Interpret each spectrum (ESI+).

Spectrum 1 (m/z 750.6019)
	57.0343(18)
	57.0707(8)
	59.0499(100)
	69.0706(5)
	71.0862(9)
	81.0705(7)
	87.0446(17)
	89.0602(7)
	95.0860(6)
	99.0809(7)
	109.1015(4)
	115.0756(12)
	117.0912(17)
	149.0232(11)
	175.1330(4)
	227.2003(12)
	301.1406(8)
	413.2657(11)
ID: Fragments with one fitting formula: 117.0912 C6H13O2+, 115.0756 C6H11O2+, 87.0446 C4H7O2+, 81.0705 C6H9+, 71.0862 C5H11+, 59.0499 C3H7O+, 57.0707 C4H9+, 57.0343 C3H5O+. No formula scored well. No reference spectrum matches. Elutes at 2829 s.

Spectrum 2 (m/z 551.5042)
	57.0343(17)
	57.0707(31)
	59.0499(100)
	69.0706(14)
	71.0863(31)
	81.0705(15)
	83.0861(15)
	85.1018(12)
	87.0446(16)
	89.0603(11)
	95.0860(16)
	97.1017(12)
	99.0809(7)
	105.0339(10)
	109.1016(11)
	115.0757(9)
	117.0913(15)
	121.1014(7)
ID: Fragments with one fitting formula: 117.0913 C6H13O2+, 95.0860 C7H11+, 87.0446 C4H7O2+, 81.0705 C6H9+, 71.0863 C5H11+, 59.0499 C3H7O+, 57.0707 C4H9+, 57.0343 C3H5O+. No formula scored well. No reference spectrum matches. Elutes at 2831 s.

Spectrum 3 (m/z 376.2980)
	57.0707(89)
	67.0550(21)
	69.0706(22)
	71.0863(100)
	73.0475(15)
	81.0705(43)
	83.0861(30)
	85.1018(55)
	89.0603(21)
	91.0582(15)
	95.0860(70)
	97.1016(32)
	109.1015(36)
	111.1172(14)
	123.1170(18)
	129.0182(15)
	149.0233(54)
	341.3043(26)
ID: Fragments with one fitting formula: 109.1015 C8H13+, 97.1016 C7H13+, 95.0860 C7H11+, 85.1018 C6H13+, 83.0861 C6H11+, 81.0705 C6H9+, 71.0863 C5H11+, 57.0707 C4H9+. No formula scored well. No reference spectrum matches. Elutes at 2833 s.

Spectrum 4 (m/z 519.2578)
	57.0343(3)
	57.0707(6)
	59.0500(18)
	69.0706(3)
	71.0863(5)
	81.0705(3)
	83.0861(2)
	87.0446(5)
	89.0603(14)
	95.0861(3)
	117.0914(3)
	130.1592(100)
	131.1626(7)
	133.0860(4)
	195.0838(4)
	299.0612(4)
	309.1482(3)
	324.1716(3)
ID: Fragments with one fitting formula: 130.1592 C8H20N+, 89.0603 C4H9O2+, 59.0500 C3H7O+, 57.0707 C4H9+. No formula scored well. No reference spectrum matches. Elutes at 2831 s.

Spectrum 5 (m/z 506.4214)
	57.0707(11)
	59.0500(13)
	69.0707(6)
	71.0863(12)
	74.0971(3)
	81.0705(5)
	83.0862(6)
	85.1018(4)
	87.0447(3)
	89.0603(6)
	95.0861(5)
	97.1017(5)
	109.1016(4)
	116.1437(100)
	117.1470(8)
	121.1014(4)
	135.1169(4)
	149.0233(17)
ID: Fragments with one fitting formula: 116.1437 C7H18N+, 95.0861 C7H11+, 89.0603 C4H9O2+, 83.0862 C6H11+, 71.0863 C5H11+, 69.0707 C5H9+, 59.0500 C3H7O+, 57.0707 C4H9+. No formula scored well. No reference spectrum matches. Elutes at 2832 s.

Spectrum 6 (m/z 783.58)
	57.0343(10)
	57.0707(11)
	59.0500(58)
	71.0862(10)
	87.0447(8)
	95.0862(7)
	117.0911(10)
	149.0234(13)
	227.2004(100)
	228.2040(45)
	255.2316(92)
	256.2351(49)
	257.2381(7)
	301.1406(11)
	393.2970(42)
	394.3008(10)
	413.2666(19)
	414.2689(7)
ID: Fragments with one fitting formula: 117.0911 C6H13O2+, 95.0862 C7H11+, 87.0447 C4H7O2+, 71.0862 C5H11+, 59.0500 C3H7O+, 57.0707 C4H9+, 57.0343 C3H5O+. No formula scored well. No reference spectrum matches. Elutes at 2832 s.

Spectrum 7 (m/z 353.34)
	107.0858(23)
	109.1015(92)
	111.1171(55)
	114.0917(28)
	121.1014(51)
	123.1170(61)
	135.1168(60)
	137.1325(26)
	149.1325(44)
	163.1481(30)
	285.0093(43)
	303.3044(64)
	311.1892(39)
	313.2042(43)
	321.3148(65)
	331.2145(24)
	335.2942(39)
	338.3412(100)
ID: Fragments with one fitting formula: 149.1325 C11H17+, 137.1325 C10H17+, 135.1168 C10H15+, 123.1170 C9H15+, 121.1014 C9H13+, 114.0917 C6H12NO+, 111.1171 C8H15+, 109.1015 C8H13+. No formula scored well. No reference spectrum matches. Elutes at 2833 s.

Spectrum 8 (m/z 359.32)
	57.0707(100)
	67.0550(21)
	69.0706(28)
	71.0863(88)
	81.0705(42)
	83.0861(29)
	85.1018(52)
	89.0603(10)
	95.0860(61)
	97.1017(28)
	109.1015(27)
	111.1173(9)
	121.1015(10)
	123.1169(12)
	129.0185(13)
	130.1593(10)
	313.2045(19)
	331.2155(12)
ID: Fragments with one fitting formula: 97.1017 C7H13+, 95.0860 C7H11+, 85.1018 C6H13+, 83.0861 C6H11+, 81.0705 C6H9+, 71.0863 C5H11+, 69.0706 C5H9+, 57.0707 C4H9+. No formula scored well. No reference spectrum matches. Elutes at 2835 s.

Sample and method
Sample origin: Theonella swinhoei
Mass spectrometer: Q Exactive
Preparation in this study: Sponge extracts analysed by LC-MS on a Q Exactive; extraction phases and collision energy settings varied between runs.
Project: Theonella swinhoei (white chemotype)
MassIVE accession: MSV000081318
